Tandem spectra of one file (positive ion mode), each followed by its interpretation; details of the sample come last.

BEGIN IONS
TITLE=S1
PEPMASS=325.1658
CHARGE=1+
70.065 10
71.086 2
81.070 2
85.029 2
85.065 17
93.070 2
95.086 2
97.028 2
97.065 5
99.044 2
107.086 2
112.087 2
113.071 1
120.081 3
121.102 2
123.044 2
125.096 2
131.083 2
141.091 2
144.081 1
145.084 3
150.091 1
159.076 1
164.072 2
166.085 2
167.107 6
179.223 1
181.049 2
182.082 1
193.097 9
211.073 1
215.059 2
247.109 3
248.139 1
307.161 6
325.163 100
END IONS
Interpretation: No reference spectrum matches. Formula candidates: C18H21N4O2+ (score 0.57, explains 86%). If right, neutral C18H20N4O2, [M+H]+. If C18H21N4O2+: main product ions: 248.139 C13H18N3O2+, 193.097 C10H13N2O2+, 167.107 C10H15O2+, 164.072 C9H10NO2+, 150.091 C9H12NO+, 144.081 C10H10N+, 141.091 C8H13O2+, 131.083 C5H11N2O2+, 123.044 C7H7O2+, 120.081 C8H10N+, 113.071 C5H9N2O+, 112.087 C5H10N3+, 107.086 C8H11+, 99.044 C5H7O2+, 97.065 C6H9O+, 97.028 C5H5O2+, 95.086 C7H11+, 93.070 C7H9+, 85.065 C5H9O+, 85.029 C4H5O2+, 81.070 C6H9+, 71.086 C5H11+, 70.065 C4H8N+. Observed at 1.2 min.

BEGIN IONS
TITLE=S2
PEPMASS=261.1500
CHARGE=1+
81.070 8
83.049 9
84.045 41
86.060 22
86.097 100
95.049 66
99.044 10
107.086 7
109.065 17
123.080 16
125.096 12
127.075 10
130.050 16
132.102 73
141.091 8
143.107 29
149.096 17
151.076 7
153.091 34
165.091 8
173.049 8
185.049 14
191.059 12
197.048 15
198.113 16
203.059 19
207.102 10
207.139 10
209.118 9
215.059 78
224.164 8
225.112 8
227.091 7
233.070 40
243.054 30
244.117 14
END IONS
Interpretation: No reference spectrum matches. Formula: undetermined. Low-mass fragments fit 143.107 C8H15O2+, 107.086 C8H11+, 83.049 C5H7O+, 81.070 C6H9+. Observed at 1.2 min.

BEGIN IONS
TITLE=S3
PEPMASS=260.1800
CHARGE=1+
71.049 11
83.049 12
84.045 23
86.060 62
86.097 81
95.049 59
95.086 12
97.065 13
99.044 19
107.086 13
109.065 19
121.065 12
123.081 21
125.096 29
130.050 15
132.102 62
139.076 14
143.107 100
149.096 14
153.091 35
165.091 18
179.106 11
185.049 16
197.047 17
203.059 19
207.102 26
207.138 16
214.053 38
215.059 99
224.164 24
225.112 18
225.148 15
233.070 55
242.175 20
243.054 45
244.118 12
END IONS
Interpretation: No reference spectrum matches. Formula: undetermined. Low-mass fragments fit 95.086 C7H11+, 86.097 C5H12N+, 86.060 C4H8NO+, 84.045 C4H6NO+, 83.049 C5H7O+, 71.049 C4H7O+. Observed at 1.2 min.

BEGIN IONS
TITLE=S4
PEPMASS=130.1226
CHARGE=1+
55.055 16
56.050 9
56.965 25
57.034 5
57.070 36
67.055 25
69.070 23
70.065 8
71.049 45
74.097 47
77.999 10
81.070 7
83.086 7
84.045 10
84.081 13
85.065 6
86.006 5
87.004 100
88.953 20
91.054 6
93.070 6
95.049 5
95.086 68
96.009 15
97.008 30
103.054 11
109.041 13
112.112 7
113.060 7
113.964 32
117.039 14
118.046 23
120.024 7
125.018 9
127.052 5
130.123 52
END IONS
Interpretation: Likely formula C7H15NO ([M+H]+, ion C7H16NO+). Observed at 1.2 min.

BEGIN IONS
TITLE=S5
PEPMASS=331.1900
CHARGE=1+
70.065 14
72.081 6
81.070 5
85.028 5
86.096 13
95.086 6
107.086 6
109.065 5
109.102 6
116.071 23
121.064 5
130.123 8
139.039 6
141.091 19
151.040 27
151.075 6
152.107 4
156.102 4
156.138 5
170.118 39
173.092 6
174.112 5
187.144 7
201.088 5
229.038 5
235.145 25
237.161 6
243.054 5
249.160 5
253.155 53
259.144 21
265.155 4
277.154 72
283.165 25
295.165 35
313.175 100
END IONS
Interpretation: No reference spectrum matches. Formula: undetermined. Low-mass fragments fit 116.071 C5H10NO2+, 109.102 C8H13+, 107.086 C8H11+, 95.086 C7H11+, 86.096 C5H12N+, 72.081 C4H10N+, 70.065 C4H8N+. Observed at 1.2 min.

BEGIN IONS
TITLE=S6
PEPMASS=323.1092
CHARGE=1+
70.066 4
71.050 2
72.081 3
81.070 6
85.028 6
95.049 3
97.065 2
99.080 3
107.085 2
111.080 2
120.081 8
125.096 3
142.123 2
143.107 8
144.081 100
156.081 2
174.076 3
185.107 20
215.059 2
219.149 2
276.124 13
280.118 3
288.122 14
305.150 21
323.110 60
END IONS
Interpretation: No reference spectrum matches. Formula: undetermined. Low-mass fragments fit 120.081 C8H10N+, 85.028 C4H5O2+, 81.070 C6H9+. Observed at 1.2 min.

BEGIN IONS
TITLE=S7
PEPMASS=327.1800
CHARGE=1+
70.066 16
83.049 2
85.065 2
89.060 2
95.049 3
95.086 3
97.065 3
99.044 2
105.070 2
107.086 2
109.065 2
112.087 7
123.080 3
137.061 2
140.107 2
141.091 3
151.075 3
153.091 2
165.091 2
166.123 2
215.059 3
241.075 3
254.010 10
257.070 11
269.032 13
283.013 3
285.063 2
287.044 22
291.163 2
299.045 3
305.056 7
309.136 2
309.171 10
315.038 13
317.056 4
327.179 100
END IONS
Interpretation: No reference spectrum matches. Formula: undetermined. Low-mass fragments fit 166.123 C10H16NO+, 141.091 C8H13O2+, 140.107 C8H14NO+, 137.061 C8H9O2+, 107.086 C8H11+, 105.070 C8H9+, 99.044 C5H7O2+, 97.065 C6H9O+, 95.086 C7H11+, 89.060 C4H9O2+, 85.065 C5H9O+, 83.049 C5H7O+, 70.066 C4H8N+. Observed at 1.3 min.

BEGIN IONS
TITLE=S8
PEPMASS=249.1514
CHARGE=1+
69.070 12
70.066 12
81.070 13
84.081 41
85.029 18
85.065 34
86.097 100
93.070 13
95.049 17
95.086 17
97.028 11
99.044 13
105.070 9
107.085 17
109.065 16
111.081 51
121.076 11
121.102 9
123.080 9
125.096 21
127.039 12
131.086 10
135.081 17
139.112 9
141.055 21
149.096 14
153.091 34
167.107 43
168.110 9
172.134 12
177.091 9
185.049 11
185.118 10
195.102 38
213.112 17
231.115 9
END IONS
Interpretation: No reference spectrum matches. Formula: undetermined. Low-mass fragments fit 172.134 C9H18NO2+, 69.070 C5H9+. Observed at 1.3 min.

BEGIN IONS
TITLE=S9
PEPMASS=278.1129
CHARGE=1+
71.050 8 C4H7O+
81.070 6 C6H9+
83.049 7 C5H7O+
93.070 8 C7H9+
95.049 13 C6H7O+
95.086 9 C7H11+
97.065 9 C6H9O+
99.044 22 C5H7O2+
107.086 15 C8H11+
109.065 14 C7H9O+
109.101 15 C8H13+
123.081 9
125.060 7 C7H9O2+
127.075 8 C7H11O2+
137.096 7 C9H13O+
139.075 10 C8H11O2+
141.066 23 C6H9N2O2+
143.107 10
149.023 7 C8H5O3+
149.096 22 C10H13O+
153.091 13 C9H13O2+
155.070 18 C8H11O3+
161.096 7 C11H13O+
165.091 11 C10H13O2+
167.107 8 C10H15O2+
176.071 8 C10H10NO2+
179.107 13 C11H15O2+ (loss of C2HN3O2)
183.101 8 C10H15O3+ (loss of C3HN3O)
207.102 14 C12H15O3+ (loss of CHN3O)
207.138 25
225.113 19
225.147 12
232.109 10 C12H14N3O2+ (loss of CH2O2)
243.122 12
260.103 33 C13H14N3O3+ (loss of H2O)
278.113 100 precursor
END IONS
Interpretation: Ion formula probably C13H16N3O4+. Observed at 1.4 min.

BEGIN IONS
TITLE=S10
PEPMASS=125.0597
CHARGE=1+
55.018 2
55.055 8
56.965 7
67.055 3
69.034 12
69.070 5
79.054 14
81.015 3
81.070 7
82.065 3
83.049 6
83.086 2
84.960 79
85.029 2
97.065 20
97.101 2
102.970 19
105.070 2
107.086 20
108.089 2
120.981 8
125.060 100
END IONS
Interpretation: Ion formula probably C7H9O2+. Observed at 1.4 min.

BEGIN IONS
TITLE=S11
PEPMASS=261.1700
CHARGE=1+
70.065 8
71.049 7 C4H7O+
81.070 10 C6H9+
83.049 9 C5H7O+
85.065 6 C5H9O+
86.060 17
95.049 100 C6H7O+
95.086 8 C7H11+
97.065 7 C6H9O+
99.044 12 C5H7O2+
107.086 10 C8H11+
109.065 22 C7H9O+
123.081 17
125.096 11
127.075 8 C7H11O2+
130.086 7
136.075 7
141.066 8
141.092 8 C8H13O2+
143.107 34 C8H15O2+
144.110 6
149.096 22 C10H13O+
151.076 8
153.091 54
167.107 7 C10H15O2+ (loss of C3H10O3)
179.107 8 C11H15O2+ (loss of C2H10O3)
188.070 7
197.048 8
207.103 9
207.139 16 C13H19O2+ (loss of 3 H2O)
209.117 8 C12H17O3+ (loss of CH8O2)
215.060 18
225.114 7
225.149 9 C13H21O3+ (loss of 2 H2O)
233.070 8
243.053 13
END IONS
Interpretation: Ion formula probably C13H25O5+. Observed at 1.4 min.

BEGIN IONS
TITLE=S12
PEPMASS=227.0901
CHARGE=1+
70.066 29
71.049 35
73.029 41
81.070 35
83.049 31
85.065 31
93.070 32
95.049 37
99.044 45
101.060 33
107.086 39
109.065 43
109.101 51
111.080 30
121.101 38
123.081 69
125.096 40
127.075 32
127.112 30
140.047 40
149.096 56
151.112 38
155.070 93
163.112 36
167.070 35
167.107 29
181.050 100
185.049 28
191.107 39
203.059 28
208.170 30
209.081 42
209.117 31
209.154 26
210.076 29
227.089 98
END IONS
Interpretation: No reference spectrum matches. Formula: undetermined. Low-mass fragments fit 155.070 C8H11O3+, 151.112 C10H15O+, 109.101 C8H13+, 107.086 C8H11+, 93.070 C7H9+, 85.065 C5H9O+, 83.049 C5H7O+, 81.070 C6H9+, 73.029 C3H5O2+, 71.049 C4H7O+, 70.066 C4H8N+. Observed at 1.4 min.

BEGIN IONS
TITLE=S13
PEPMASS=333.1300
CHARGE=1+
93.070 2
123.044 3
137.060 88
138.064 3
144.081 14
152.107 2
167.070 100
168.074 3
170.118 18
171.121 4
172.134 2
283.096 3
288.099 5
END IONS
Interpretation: Possibly a dimer of the ion at 167.070. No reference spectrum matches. Formula candidates: C13H21N2O8+ (score 0.30, explains 84%). Observed at 1.5 min.

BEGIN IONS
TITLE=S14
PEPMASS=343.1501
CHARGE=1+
69.034 4 C4H5O+
70.066 9 C4H8N+
73.029 8 C3H5O2+
81.034 8 C5H5O+
85.029 7 C4H5O2+
86.096 7 C5H12N+
95.049 3
97.029 4
99.044 2
109.029 3
112.087 2
115.039 3
116.071 6 C5H10NO2+
123.044 4
123.056 8 C6H7N2O+
124.040 4 C6H6NO2+
137.060 3
140.047 6
144.081 4 C10H10N+
144.138 14 C8H18NO+
155.071 5 C8H11O3+
167.082 4
181.050 100 C9H9O4+
182.053 4
193.097 17 C10H13N2O2+
199.060 5 C9H11O5+
200.142 10
211.108 79 C10H15N2O3+
229.038 7
257.070 4
325.091 6
325.176 4
343.150 69 precursor
END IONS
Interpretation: Ion formula probably C15H23N2O7+. Observed at 1.5 min.

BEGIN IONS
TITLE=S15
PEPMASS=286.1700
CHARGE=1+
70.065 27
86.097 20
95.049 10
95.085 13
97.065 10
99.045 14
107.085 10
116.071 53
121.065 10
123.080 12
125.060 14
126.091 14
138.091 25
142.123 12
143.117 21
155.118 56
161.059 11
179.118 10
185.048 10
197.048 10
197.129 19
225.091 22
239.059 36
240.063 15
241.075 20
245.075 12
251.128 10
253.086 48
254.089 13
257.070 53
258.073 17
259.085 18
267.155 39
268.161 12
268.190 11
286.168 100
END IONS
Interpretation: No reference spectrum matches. Formula: undetermined. Low-mass fragments fit 142.123 C8H16NO+, 86.097 C5H12N+, 70.065 C4H8N+. Observed at 1.5 min.

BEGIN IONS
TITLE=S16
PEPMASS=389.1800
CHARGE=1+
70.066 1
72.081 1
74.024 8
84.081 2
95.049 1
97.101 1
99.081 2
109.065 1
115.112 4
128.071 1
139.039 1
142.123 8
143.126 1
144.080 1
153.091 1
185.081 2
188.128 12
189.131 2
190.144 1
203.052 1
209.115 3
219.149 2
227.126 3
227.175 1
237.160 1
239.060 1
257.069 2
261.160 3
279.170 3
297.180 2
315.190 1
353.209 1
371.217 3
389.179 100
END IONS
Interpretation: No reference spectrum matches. Formula: undetermined. Precursor loses C6H10O5 to 227.126. Low-mass fragments fit 144.080 C10H10N+, 97.101 C7H13+, 84.081 C5H10N+, 74.024 C2H4NO2+. Observed at 1.6 min.

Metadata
Sample origin: Homo sapiens
Acquired on: Q Exactive
Material: feces
Clinical group: healthy
Extract: ethanol-water (9:1)
Method: C18 positive ESI, Q Exactive
Dataset: Amerindians UrbanizationGradient
